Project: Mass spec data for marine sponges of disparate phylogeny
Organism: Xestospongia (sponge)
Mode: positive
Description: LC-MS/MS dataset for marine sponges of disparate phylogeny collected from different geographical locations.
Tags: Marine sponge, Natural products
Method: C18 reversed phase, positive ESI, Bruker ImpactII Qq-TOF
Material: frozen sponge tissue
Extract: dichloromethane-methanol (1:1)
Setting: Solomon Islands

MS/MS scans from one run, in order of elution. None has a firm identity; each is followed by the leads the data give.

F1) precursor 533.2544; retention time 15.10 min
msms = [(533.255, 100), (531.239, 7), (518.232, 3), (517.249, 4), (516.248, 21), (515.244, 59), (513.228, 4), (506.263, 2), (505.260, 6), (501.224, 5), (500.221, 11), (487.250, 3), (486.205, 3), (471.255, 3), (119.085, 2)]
Ion formula probably C33H33N4O3+.
Fragment ions: 471.255 C32H31N4+ (CH2O3 lost); 487.250 C32H31N4O+ (CH2O2 lost); 505.260 C32H33N4O2+ (CO lost); 515.244 C33H31N4O2+ (H2O lost); 533.255 C33H33N4O3+ precursor

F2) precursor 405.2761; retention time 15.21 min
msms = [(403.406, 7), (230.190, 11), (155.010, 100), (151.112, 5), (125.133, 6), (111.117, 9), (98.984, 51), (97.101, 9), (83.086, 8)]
Ion formula probably C21H42O5P+.
Fragment ions: 83.086 C6H11+; 97.101 C7H13+; 98.984 H4O4P+; 111.117 C8H15+; 125.133 C9H17+; 151.112 C10H15O+; 155.010 C3H8O5P+
Structure candidates for C21H41O5P [M+H]+, most likely first: 18% 1-o-(9z-octadecenyl)-glycero-2,3-cyclic-phosphate, CCCCCCCCC=CCCCCCCCCOCC1COP(=O)(O)O1; 82% other

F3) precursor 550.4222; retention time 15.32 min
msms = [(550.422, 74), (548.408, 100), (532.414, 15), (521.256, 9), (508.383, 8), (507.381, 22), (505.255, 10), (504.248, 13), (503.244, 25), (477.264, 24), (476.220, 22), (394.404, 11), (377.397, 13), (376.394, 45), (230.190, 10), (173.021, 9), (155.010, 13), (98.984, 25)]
Ion formula C29H61NO6P+; adduct and structure open.

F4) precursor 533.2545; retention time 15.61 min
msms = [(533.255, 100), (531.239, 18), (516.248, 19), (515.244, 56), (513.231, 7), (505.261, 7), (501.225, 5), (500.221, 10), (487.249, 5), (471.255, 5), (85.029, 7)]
Neutral losses: H2O to 515.244, CO to 505.261. Tentative formulas, best first: C32H37O7+ 0.58; C20H41N2O14+ 0.24. Assuming C32H37O7+: fragment formulas: 515.244 C32H35O6+, 505.261 C31H37O6+, 487.249 C31H35O5+, 471.255 C31H35O4+, 85.029 C4H5O2+.

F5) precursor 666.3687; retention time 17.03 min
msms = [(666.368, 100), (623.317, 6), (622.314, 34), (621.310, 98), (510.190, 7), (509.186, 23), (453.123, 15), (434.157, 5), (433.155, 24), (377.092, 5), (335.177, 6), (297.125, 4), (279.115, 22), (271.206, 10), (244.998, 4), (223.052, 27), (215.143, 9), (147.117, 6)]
Neutral losses: C2H7N to 621.310. Small ions: 147.117 C11H15+.

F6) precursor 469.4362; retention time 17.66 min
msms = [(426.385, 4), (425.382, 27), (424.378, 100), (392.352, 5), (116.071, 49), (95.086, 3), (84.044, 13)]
Neutral losses: C2H7N to 424.378. Small ions: 116.071 C5H10NO2+, 84.044 C4H6NO+. Tentative formulas, best first: C28H57N2O3+ 0.29.

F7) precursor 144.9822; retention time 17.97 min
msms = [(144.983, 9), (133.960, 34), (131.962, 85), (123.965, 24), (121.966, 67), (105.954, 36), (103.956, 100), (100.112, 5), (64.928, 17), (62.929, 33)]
Likely inorganic or metal-containing ion.

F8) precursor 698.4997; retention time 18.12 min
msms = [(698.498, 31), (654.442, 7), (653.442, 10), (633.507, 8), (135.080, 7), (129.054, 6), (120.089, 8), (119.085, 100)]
Neutral losses: C2H7N to 653.442. Small ions: 119.085 C9H11+.

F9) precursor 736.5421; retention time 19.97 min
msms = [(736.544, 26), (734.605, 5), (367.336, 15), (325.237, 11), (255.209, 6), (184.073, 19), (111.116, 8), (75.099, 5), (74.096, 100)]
Small ions: 111.116 C8H15+, 74.096 C4H12N+. Tentative formulas, best first: C39H79NO9P+ 0.17.

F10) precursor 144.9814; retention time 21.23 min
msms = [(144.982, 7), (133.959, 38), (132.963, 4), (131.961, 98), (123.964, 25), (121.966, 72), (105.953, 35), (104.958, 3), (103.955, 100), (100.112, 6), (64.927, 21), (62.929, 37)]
Likely inorganic or metal-containing ion.

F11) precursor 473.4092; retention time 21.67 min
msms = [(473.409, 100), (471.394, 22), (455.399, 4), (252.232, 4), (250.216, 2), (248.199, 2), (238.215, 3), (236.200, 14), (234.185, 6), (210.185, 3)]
C30H53N2O2+; most likely C30H52N2O2 as [M+H]+. No structure assigned.
Fragment ions: 210.185 C13H24NO+; 234.185 C15H24NO+; 236.200 C15H26NO+; 238.215 C15H28NO+; 248.199 C16H26NO+; 250.216 C16H28NO+; 252.232 C16H30NO+; 455.399 C30H51N2O+ (H2O lost); 473.409 C30H53N2O2+ precursor
Structure candidates for C30H52N2O2 [M+H]+, most likely first: 22% CC1CN2CCCC3CCCCCCC4OC5C(CCCCCC(C1=O)C32)CCCN5CC4C; 78% other

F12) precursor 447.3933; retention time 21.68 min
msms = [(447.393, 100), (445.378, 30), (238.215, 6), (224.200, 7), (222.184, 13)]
Ion formula C28H51N2O2+; adduct and structure open.

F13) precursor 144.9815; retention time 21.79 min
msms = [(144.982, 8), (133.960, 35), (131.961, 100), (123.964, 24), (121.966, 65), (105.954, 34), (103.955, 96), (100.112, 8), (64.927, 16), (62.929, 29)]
Likely inorganic or metal-containing ion.

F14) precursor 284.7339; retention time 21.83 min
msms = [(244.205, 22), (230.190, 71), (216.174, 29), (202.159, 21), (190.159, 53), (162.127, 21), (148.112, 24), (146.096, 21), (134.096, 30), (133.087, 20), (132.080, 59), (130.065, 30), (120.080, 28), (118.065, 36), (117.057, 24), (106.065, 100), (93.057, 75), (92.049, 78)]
No confident match or formula.

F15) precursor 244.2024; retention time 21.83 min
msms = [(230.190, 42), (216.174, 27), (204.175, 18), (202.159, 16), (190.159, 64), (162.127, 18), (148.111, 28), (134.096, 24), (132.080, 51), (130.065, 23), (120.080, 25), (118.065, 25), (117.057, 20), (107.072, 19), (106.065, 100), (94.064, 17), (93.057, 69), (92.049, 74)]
Unknown.

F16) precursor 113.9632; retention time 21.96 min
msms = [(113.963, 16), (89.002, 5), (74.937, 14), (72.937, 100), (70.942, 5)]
Likely inorganic or metal-containing ion.

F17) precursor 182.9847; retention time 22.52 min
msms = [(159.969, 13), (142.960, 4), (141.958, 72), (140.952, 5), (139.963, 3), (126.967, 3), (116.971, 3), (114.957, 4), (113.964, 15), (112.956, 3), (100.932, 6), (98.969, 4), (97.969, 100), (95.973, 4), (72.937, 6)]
Likely inorganic or metal-containing ion.

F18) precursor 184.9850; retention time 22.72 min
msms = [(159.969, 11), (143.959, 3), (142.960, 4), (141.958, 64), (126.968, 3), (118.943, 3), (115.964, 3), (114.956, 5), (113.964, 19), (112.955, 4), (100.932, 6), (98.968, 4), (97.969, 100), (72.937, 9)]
Likely inorganic or metal-containing ion.

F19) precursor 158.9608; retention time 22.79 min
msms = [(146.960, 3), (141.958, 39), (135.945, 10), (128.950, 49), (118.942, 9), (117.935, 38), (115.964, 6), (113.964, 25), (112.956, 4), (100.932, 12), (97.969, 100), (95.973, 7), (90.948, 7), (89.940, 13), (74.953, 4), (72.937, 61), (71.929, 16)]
Probably not a sample metabolite as such: iron adduct ion, FeC3H5NO3+.

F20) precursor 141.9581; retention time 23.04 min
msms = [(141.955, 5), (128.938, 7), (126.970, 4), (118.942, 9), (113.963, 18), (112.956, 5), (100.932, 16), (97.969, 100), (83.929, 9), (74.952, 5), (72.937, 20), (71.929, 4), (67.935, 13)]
Likely inorganic or metal-containing ion. A better scan would help confirm this.

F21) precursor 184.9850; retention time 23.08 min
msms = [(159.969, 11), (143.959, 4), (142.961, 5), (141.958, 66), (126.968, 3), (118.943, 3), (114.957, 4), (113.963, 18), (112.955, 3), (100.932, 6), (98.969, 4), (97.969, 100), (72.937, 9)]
Likely inorganic or metal-containing ion.

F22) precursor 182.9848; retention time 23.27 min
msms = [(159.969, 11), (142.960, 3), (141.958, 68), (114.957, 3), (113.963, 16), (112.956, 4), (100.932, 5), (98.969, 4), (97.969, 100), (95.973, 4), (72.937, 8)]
Likely inorganic or metal-containing ion.

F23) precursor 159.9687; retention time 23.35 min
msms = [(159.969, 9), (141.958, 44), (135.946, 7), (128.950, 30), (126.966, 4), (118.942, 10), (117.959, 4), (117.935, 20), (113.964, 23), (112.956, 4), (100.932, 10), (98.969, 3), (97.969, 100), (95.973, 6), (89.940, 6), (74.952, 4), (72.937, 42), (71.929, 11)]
Likely inorganic or metal-containing ion.

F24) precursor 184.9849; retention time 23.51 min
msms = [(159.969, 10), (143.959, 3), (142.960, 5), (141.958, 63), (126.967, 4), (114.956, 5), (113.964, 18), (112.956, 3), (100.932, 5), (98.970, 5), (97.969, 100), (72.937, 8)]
Likely inorganic or metal-containing ion.

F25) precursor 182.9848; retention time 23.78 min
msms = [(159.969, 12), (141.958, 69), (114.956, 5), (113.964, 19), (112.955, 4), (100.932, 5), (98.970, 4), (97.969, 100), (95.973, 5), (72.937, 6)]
Likely inorganic or metal-containing ion.
